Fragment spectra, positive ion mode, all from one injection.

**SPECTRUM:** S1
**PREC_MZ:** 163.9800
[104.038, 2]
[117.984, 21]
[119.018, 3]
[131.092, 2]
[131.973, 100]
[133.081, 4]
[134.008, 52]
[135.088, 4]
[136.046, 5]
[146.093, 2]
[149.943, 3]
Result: Likely inorganic or metal-containing ion. Estimated probability 0.80. It comes off at 19.8 min.

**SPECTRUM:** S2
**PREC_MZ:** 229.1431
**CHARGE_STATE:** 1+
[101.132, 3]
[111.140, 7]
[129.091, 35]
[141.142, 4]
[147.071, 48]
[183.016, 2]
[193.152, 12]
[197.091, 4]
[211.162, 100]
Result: Tentative composition C12H21O4+. This scan alone may not settle the call. Some main peaks are unassigned, so the spectrum may be mixed. It comes off at 19.8 min.

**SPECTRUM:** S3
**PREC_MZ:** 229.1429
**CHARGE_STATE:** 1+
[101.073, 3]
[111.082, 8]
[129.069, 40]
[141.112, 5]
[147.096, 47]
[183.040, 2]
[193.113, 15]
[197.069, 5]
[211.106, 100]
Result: Tentative composition C12H21O4+. This scan alone may not settle the call. Some main peaks are unassigned, so the spectrum may be mixed. It comes off at 19.8 min.

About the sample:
Species: Homo sapiens
Acquired on: LTQ Orbitrap Velos (Thermo Scientific)
Sample: material: maternal plasma
Title: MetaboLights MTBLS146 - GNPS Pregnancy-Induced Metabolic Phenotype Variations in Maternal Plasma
